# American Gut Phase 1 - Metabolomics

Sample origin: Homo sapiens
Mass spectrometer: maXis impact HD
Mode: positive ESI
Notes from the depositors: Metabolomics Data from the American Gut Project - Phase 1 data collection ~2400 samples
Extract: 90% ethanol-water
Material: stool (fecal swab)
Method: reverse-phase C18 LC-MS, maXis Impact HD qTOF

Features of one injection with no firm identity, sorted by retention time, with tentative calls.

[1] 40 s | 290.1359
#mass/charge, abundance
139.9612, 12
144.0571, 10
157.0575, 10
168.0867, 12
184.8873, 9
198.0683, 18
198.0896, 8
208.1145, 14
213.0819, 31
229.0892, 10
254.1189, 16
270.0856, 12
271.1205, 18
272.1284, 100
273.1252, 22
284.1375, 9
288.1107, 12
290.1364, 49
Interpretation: The ion is C11H20N3O6+. This scan alone may not settle the call.

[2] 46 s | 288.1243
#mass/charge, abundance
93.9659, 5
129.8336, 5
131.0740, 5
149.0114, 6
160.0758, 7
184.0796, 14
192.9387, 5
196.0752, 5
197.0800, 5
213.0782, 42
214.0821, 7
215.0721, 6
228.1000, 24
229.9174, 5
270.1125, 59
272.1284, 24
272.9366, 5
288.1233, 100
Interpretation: Likely formula C16H17NO4 ([M+H]+, ion C16H18NO4+). Class: Phenanthrenes and derivatives. Estimated probability 0.90.
Chance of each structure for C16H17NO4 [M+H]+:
Noroxymorphone, O=C1CCC2(O)C3Cc4ccc(O)c5c4C2(CCN3)C1O5, p=49%
other, p=51%
Fragment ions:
288.1233: precursor
270.1125: C16H16NO3+
215.0721: C16H9N+•
213.0782: C13H11NO2+•
197.0800: C10H13O4+
196.0752: C13H10NO+
160.0758: C10H10NO+

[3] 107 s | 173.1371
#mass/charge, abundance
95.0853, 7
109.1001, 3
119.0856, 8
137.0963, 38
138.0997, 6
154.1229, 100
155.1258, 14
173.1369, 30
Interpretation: [M+H]+ of C9H17NO2, probably gabapentin, NCC1(CC(=O)O)CCCCC1. The selected precursor is its M+1 isotope peak. Estimated probability 0.75.

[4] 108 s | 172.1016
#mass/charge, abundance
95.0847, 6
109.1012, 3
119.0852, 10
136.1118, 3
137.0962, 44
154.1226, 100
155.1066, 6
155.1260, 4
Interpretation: Low-mass fragments fit 95.0847 C7H11+. Formula: undetermined. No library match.

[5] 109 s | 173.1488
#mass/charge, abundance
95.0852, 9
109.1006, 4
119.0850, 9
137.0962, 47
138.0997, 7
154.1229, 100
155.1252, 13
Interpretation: Formula: undetermined. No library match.

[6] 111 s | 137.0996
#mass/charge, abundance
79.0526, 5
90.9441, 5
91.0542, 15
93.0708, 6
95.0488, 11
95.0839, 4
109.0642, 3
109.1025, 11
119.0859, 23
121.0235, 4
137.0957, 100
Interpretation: Formula: undetermined. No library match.

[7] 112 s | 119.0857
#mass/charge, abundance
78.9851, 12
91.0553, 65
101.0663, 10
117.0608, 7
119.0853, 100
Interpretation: Ion formula probably C9H11+.

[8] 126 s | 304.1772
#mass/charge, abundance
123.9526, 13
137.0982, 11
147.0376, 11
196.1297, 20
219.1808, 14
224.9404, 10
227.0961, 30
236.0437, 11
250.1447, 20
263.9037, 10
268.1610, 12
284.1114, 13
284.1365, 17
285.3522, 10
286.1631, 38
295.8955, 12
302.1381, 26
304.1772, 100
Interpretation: Precursor loses 3 H2O to 250.1447. Formula: undetermined. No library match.

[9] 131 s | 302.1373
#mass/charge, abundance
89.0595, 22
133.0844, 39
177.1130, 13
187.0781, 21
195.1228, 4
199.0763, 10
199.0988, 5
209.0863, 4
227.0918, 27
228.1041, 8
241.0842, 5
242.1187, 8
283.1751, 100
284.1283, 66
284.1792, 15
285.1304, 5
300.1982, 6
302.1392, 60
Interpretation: Likely formula C17H19NO4 ([M+H]+, ion C17H20NO4+).

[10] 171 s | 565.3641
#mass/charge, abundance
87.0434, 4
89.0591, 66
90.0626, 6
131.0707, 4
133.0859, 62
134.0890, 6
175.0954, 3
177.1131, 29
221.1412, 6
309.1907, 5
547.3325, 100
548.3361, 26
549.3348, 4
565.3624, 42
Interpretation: Low-mass fragments fit 89.0591 C4H9O2+. Commonly read as 89.0591 (polyethylene glycol unit), though other structures fit. Formula: undetermined. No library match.

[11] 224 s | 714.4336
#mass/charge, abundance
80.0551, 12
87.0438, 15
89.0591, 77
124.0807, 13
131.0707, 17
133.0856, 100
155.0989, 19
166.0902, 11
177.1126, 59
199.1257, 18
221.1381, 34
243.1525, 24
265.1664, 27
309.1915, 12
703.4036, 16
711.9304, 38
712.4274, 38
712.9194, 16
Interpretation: Low-mass fragments fit 131.0707 C6H11O3+, 89.0591 C4H9O2+, 87.0438 C4H7O2+. Commonly read as 89.0591 (polyethylene glycol unit), though other structures fit. Formula: undetermined. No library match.

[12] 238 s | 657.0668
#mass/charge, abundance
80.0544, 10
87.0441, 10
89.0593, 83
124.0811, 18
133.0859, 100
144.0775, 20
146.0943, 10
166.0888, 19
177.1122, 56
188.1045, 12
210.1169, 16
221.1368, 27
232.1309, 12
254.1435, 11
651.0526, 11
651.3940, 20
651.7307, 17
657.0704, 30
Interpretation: Low-mass fragments fit 89.0593 C4H9O2+, 87.0441 C4H7O2+. Commonly read as 89.0593 (polyethylene glycol unit), though other structures fit. Formula: undetermined. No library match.

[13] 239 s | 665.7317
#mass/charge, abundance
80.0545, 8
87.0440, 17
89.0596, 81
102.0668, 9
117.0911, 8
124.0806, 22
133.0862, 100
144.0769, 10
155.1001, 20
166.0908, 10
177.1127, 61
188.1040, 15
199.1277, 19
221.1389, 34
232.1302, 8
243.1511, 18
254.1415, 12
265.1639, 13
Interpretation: Low-mass fragments fit 117.0911 C6H13O2+, 89.0596 C4H9O2+, 87.0440 C4H7O2+. Commonly read as 89.0596 (polyethylene glycol unit), though other structures fit. Formula: undetermined. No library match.

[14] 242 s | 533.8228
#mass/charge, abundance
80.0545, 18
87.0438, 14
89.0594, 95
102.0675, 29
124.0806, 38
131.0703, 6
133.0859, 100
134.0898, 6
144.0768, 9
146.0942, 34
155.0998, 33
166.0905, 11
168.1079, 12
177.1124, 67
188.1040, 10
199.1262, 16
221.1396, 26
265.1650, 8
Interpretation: Low-mass fragments fit 131.0703 C6H11O3+, 89.0594 C4H9O2+, 87.0438 C4H7O2+. Commonly read as 89.0594 (polyethylene glycol unit), though other structures fit. Formula: undetermined. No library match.

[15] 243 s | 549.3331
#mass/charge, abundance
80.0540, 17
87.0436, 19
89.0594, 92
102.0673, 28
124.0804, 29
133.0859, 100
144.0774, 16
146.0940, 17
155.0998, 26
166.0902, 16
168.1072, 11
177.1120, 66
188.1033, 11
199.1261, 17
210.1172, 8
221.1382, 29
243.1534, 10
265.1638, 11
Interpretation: Low-mass fragments fit 89.0594 C4H9O2+, 87.0436 C4H7O2+. Commonly read as 89.0594 (polyethylene glycol unit), though other structures fit. Formula: undetermined. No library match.

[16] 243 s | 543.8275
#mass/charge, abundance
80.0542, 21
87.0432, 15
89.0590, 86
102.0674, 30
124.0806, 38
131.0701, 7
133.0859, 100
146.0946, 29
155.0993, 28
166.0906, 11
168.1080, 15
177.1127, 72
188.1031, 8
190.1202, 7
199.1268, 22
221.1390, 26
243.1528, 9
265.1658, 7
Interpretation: Low-mass fragments fit 89.0590 C4H9O2+, 87.0432 C4H7O2+. Commonly read as 89.0590 (polyethylene glycol unit), though other structures fit. Formula: undetermined. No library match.

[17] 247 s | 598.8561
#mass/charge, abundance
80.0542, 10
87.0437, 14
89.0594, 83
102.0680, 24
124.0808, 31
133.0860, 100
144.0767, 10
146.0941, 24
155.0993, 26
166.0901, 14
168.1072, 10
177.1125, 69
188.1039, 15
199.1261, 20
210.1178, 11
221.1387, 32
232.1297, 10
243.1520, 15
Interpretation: Low-mass fragments fit 89.0594 C4H9O2+, 87.0437 C4H7O2+. Commonly read as 89.0594 (polyethylene glycol unit), though other structures fit. Formula: undetermined. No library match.

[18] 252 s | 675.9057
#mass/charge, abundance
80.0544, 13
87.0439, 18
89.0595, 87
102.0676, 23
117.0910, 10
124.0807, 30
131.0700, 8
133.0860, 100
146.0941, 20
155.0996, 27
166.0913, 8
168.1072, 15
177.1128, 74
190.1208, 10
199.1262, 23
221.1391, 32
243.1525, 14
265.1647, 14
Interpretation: Low-mass fragments fit 117.0910 C6H13O2+, 89.0595 C4H9O2+, 87.0439 C4H7O2+. Commonly read as 89.0595 (polyethylene glycol unit), though other structures fit. Formula: undetermined. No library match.

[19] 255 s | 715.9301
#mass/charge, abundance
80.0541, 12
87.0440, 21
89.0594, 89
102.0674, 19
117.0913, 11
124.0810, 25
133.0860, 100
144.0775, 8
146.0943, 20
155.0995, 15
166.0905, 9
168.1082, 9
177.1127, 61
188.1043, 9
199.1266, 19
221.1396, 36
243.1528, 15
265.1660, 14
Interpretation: Low-mass fragments fit 117.0913 C6H13O2+, 89.0594 C4H9O2+, 87.0440 C4H7O2+. Commonly read as 89.0594 (polyethylene glycol unit), though other structures fit. Formula: undetermined. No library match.

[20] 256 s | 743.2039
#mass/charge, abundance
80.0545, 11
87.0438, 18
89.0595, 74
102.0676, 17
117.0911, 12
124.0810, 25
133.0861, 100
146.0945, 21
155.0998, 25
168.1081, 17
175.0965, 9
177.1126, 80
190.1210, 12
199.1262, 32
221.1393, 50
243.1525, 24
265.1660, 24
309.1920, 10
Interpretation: Low-mass fragments fit 117.0911 C6H13O2+, 89.0595 C4H9O2+, 87.0438 C4H7O2+. Commonly read as 89.0595 (polyethylene glycol unit), though other structures fit. Formula: undetermined. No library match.

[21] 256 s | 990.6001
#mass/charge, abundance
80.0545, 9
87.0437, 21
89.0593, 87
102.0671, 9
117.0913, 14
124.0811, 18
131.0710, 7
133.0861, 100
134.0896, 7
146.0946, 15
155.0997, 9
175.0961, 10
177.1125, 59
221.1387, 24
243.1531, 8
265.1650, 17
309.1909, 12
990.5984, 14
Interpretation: Low-mass fragments fit 131.0710 C6H11O3+, 117.0913 C6H13O2+, 89.0593 C4H9O2+, 87.0437 C4H7O2+. Commonly read as 89.0593 (polyethylene glycol unit), though other structures fit. Formula: undetermined. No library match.

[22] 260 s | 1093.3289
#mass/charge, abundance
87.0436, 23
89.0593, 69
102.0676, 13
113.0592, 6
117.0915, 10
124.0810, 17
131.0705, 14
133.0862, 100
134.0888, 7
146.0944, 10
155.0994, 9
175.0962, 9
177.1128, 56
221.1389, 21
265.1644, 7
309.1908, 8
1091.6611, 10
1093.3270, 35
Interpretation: Low-mass fragments fit 131.0705 C6H11O3+, 117.0915 C6H13O2+, 89.0593 C4H9O2+, 87.0436 C4H7O2+. Commonly read as 89.0593 (polyethylene glycol unit), though other structures fit. Formula: undetermined. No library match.

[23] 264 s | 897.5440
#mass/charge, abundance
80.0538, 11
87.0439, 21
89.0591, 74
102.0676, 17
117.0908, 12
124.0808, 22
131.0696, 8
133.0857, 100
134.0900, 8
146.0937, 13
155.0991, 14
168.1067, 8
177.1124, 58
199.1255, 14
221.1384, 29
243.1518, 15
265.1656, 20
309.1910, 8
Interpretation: Low-mass fragments fit 89.0591 C4H9O2+, 87.0439 C4H7O2+. Commonly read as 89.0591 (polyethylene glycol unit), though other structures fit. Formula: undetermined. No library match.

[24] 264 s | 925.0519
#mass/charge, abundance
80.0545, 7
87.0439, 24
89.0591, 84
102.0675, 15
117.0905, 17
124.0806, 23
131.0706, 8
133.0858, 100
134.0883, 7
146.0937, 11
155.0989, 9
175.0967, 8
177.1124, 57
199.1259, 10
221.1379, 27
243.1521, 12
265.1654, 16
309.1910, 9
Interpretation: Low-mass fragments fit 131.0706 C6H11O3+, 89.0591 C4H9O2+, 87.0439 C4H7O2+. Commonly read as 89.0591 (polyethylene glycol unit), though other structures fit. Formula: undetermined. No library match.

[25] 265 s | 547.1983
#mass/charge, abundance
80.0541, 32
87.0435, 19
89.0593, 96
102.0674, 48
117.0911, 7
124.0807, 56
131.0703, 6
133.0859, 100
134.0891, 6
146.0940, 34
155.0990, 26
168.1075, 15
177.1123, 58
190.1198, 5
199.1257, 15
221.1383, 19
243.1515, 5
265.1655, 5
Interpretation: Low-mass fragments fit 131.0703 C6H11O3+, 117.0911 C6H13O2+, 89.0593 C4H9O2+, 87.0435 C4H7O2+. Commonly read as 89.0593 (polyethylene glycol unit), though other structures fit. Formula: undetermined. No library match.
